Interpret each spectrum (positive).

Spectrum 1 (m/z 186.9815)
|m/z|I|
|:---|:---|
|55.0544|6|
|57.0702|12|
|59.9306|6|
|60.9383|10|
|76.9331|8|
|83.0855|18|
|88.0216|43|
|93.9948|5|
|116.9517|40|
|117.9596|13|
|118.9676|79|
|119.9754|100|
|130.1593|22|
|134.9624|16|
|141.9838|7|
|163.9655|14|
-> Reads as inorganic or metal-containing ion. Confidence 0.80. Observed at 8.0 min.

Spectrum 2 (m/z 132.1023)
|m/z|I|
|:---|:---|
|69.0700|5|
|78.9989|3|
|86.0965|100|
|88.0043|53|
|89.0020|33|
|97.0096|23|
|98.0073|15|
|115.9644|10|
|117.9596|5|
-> Ion formula C6H14NO2+; adduct and structure open. A better scan would help confirm this. Much of the strong signal is not assigned to this ion. Observed at 8.0 min.

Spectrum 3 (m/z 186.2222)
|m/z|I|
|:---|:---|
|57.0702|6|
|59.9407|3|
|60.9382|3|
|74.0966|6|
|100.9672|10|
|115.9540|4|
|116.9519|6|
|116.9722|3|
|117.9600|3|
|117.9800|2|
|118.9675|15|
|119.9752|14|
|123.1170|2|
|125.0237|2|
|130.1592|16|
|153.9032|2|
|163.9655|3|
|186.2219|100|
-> Ion formula C12H28N+; adduct and structure open. Observed at 8.0 min.

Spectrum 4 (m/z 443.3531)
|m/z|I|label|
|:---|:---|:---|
|55.0546|6|C4H7+|
|57.0702|6|C4H9+|
|67.0544|8|C5H7+|
|69.0700|11|C5H9+|
|81.0701|23|C6H9+|
|83.0855|5|C6H11+|
|95.0857|12|C7H11+|
|109.1013|17|C8H13+|
|119.0856|5|C9H11+|
|123.1170|5|C9H15+|
|137.0964|7|C9H13O+|
|149.0963|13|C10H13O+|
|163.1118|9|C11H15O+|
|165.0911|100|C10H13O2+|
|177.0912|6|C11H13O2+|
|205.1223|6|C13H17O2+|
|341.0682|5||
|443.3512|17|precursor|
-> Best ion formula, uncertain: C29H47O3+. A better scan would help confirm this. Confidence 0.60. Observed at 8.1 min.

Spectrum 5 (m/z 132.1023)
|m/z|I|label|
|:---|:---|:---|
|69.0699|6|C5H9+ (CH5NO2 lost)|
|72.0809|5|C4H10N+ (C2H4O2 lost)|
|86.0965|100|C5H12N+ (CH2O2 lost)|
|88.0043|34||
|89.0019|17||
|97.0097|17||
|98.0074|10||
|115.9641|5||
|132.1021|4|precursor|
-> Ion C6H14NO2+, likely [M+H]+ of C6H13NO2; structure open. A better scan would help confirm this. Confidence 0.89. Observed at 8.3 min.
Possible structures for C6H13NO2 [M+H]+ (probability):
Leucine, CC(C)CC(N)C(=O)O: 0.11
Isoleucine, CCC(C)C(N)C(=O)O: 0.05
Norleucine, CCCCC(N)C(=O)O: 0.03
not listed: 0.81

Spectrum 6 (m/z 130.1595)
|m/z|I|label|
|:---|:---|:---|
|57.0702|10|C4H9+ (C4H11N lost)|
|74.0238|2||
|74.0965|11|C4H12N+ (C4H8 lost)|
|77.9990|6||
|84.0807|2||
|86.0068|2||
|87.0042|43||
|88.1122|43|C5H14N+ (C3H6 lost)|
|96.0094|3||
|113.9638|8||
|130.1593|100|precursor|
-> Ion formula C8H20N+; adduct and structure open. Class: Organonitrogen compounds. A better scan would help confirm this. Confidence 0.97. Observed at 8.2 min.

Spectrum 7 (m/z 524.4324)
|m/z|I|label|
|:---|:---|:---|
|55.0546|9|C4H7+|
|57.0703|5|C4H9+|
|69.0699|8|C5H9+|
|80.0249|5||
|81.0700|14|C6H9+|
|85.1148|5||
|95.0857|14|C7H11+|
|109.1013|12|C8H13+|
|133.0532|5||
|149.0968|17|C10H13O+|
|153.0075|6||
|165.0913|100|C10H13O2+|
|177.0916|11|C11H13O2+|
|191.1077|6|C12H15O2+|
|205.1232|7|C13H17O2+|
|257.0968|6||
|425.3406|13|C29H45O2+ (C2H13NO3 lost)|
|443.3516|70|C29H47O3+ (C2H11NO2 lost)|
-> Ion C31H58NO5+, likely [M+NH4]+ of C31H54O5; structure open. Class: Prenol lipids. Confidence 0.86. Observed at 8.1 min.

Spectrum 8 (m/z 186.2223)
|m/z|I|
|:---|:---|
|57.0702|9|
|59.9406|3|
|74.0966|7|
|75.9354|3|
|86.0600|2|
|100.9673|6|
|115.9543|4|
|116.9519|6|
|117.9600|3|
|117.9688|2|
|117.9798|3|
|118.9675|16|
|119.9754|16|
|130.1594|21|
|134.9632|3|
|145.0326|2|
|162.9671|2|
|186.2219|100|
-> Ion formula C12H28N+; adduct and structure open. Observed at 8.1 min.

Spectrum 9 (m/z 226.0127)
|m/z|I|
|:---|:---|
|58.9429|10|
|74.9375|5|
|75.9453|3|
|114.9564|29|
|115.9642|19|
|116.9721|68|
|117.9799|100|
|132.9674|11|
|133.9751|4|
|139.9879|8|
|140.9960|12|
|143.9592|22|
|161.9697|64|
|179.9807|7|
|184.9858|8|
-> Reads as inorganic or metal-containing ion. Confidence 0.80. Observed at 8.0 min.

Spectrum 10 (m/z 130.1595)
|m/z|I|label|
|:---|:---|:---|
|57.0701|6|C4H9+ (C4H11N lost)|
|74.0236|2||
|74.0965|13|C4H12N+ (C4H8 lost)|
|77.9989|8||
|84.0808|2||
|86.0963|2|C5H12N+ (C3H8 lost)|
|87.0042|37||
|88.1122|40|C5H14N+ (C3H6 lost)|
|96.0094|3||
|113.9639|8||
|130.1593|100|precursor|
-> Ion formula C8H20N+; adduct and structure open. Class: Organonitrogen compounds. A better scan would help confirm this. Confidence 0.93. Observed at 8.1 min.

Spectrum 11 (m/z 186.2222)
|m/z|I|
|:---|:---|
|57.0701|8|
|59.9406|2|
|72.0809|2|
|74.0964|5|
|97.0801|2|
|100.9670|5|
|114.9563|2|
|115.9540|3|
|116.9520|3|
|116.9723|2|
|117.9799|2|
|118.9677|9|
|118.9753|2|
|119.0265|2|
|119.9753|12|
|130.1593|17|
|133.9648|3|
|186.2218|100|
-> Ion formula C12H28N+; adduct and structure open. A better scan would help confirm this. Observed at 8.2 min.

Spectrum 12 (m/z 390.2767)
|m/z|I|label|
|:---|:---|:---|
|75.1004|4||
|118.9535|4||
|121.0645|5|C8H9O+|
|136.0883|12||
|137.0959|7|C9H13O+|
|164.0836|29||
|165.0913|100|C10H13O2+|
|205.1229|10|C13H17O2+ (C9H19N3O lost)|
|344.2714|11|C21H34N3O+ (CH2O2 lost)|
|372.2634|8|C22H34N3O2+ (H2O lost)|
|390.2756|70|precursor|
-> Best ion formula, uncertain: C22H36N3O3+. Confidence 0.61. Observed at 8.1 min.

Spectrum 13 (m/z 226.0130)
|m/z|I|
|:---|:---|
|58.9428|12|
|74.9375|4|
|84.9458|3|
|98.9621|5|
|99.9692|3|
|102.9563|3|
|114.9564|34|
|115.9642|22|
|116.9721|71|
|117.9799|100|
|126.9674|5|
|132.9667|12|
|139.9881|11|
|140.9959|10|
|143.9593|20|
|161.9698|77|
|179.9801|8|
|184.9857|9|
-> Reads as inorganic or metal-containing ion. Confidence 0.80. Observed at 8.1 min.

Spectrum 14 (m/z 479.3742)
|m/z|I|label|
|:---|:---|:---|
|55.0545|14|C4H7+|
|58.0654|7||
|67.0544|12|C5H7+|
|69.0699|7|C5H9+|
|81.0700|22|C6H9+|
|83.0855|6|C6H11+|
|84.0809|6||
|95.0855|23|C7H11+|
|109.1016|14|C8H13+|
|119.0852|6|C9H11+|
|123.1171|10|C9H15+|
|137.0958|10|C9H13O+|
|149.0963|22|C10H13O+|
|163.1118|11|C11H15O+|
|165.0913|100|C10H13O2+|
|177.0910|11|C11H13O2+|
|205.1228|10|C13H17O2+|
|443.3517|35|C29H47O3+ (2 H2O lost)|
-> [M+H]+ of C29H50O5; a weak lead is Cc1c(C)c2c(c(C)c1O)CCC(C)(CCCC(C)CCCC(C)(O)CCC(O)C(C)(C)O)O2 or something close to it. Class: Prenol lipids. Confidence 0.51. Observed at 8.1 min.
Possible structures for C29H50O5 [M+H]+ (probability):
Cc1c(C)c2c(c(C)c1O)CCC(C)(CCCC(C)CCCC(C)(O)CCC(O)C(C)(C)O)O2: 0.11
CCC(O)C(O)CCC(C)(O)CCCC(C)CCCC1(C)CCc2c(C)c(O)c(C)c(C)c2O1: 0.06
Cc1c(C)c2c(c(C)c1O)CCC(C)(CCCC(CO)CCCC(CO)CCCC(C)CO)O2: 0.04
not listed: 0.79

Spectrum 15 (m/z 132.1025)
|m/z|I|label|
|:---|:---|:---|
|69.0700|6|C5H9+ (CH5NO2 lost)|
|72.0807|3||
|86.0965|100|C5H12N+ (CH2O2 lost)|
|88.0044|42||
|88.9970|3||
|89.0020|24||
|97.0097|20||
|98.0075|10||
|115.9643|6||
|117.9599|4||
|132.1023|3|precursor|
-> Ion C6H14NO2+, likely [M+H]+ of C6H13NO2; structure open. A better scan would help confirm this. Confidence 0.73. Observed at 8.1 min.
Possible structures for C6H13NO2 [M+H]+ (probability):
Leucine, CC(C)CC(N)C(=O)O: 0.10
Isoleucine, CCC(C)C(N)C(=O)O: 0.05
Norleucine, CCCCC(N)C(=O)O: 0.03
not listed: 0.82

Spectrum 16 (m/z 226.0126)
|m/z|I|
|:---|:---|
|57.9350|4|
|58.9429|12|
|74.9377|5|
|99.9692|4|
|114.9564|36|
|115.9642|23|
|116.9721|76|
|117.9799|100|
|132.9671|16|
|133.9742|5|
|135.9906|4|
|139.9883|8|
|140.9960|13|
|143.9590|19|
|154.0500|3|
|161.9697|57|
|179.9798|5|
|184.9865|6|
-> Reads as inorganic or metal-containing ion. Confidence 0.80. Observed at 8.2 min.

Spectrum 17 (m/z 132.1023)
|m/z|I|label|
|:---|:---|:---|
|69.0701|6|C5H9+ (CH5NO2 lost)|
|86.0965|100|C5H12N+ (CH2O2 lost)|
|88.0043|43||
|89.0021|21||
|97.0097|21||
|98.0073|13||
|115.9642|9||
-> Ion C6H14NO2+, likely [M+H]+ of C6H13NO2; structure open. Class: Carboxylic acids and derivatives. A better scan would help confirm this. Confidence 0.89. Observed at 8.2 min.
Possible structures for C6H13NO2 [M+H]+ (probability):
Leucine, CC(C)CC(N)C(=O)O: 0.11
Isoleucine, CCC(C)C(N)C(=O)O: 0.05
Norleucine, CCCCC(N)C(=O)O: 0.03
not listed: 0.81

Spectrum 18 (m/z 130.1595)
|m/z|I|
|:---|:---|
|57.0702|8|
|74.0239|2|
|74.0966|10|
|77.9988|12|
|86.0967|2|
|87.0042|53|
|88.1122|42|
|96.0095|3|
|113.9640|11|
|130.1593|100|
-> Ion formula C8H20N+; adduct and structure open. A better scan would help confirm this. Observed at 8.1 min.

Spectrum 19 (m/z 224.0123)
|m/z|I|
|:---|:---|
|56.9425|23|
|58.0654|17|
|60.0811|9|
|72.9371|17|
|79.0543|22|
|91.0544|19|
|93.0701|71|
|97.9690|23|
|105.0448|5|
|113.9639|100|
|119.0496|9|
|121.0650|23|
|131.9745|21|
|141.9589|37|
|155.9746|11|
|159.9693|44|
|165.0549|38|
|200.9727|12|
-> Reads as inorganic or metal-containing ion. A better scan would help confirm this. Confidence 0.78. Observed at 8.1 min.

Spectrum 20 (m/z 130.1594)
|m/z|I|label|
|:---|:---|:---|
|57.0702|11|C4H9+ (C4H11N lost)|
|74.0965|11|C4H12N+ (C4H8 lost)|
|77.9988|5||
|84.0809|2||
|86.0967|2|C5H12N+ (C3H8 lost)|
|87.0041|21||
|88.1122|43|C5H14N+ (C3H6 lost)|
|113.9640|5||
|130.1593|100|precursor|
-> Ion formula C8H20N+; adduct and structure open. Class: Organonitrogen compounds. A better scan would help confirm this. Confidence 0.93. Observed at 8.3 min.

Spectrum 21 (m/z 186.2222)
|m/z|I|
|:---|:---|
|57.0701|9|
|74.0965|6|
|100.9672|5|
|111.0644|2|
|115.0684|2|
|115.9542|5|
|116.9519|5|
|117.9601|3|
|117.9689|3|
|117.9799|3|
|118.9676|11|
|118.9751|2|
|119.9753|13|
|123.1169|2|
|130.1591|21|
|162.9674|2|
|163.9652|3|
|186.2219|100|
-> Ion formula C12H28N+; adduct and structure open. A better scan would help confirm this. Observed at 8.2 min.

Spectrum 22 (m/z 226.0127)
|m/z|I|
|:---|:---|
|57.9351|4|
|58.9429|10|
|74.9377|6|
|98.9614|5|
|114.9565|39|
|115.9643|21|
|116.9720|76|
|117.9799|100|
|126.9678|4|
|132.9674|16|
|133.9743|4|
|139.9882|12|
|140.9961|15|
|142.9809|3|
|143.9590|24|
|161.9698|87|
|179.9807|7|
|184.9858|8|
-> Reads as inorganic or metal-containing ion. Confidence 0.80. Observed at 8.1 min.

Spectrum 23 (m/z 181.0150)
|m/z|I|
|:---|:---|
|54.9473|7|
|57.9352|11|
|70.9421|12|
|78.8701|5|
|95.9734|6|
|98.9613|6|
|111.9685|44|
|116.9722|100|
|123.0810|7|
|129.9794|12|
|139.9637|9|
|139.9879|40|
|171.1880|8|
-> Reads as inorganic or metal-containing ion. Confidence 0.80. Observed at 8.1 min.

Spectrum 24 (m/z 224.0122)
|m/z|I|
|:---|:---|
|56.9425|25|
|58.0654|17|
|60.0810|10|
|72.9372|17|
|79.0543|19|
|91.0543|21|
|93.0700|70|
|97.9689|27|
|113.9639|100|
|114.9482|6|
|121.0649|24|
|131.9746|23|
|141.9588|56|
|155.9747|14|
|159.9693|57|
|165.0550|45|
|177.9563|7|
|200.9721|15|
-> Reads as inorganic or metal-containing ion. A better scan would help confirm this. Confidence 0.78. Observed at 8.2 min.

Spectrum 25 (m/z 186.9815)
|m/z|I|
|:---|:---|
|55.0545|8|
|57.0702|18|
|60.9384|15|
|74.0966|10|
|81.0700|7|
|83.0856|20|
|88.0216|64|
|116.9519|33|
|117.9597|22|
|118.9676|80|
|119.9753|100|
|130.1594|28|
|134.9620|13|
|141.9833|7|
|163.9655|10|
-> Reads as inorganic or metal-containing ion. Confidence 0.80. Observed at 8.1 min.

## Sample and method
Sample origin: Mus musculus
Instrument: Q Exactive
Study: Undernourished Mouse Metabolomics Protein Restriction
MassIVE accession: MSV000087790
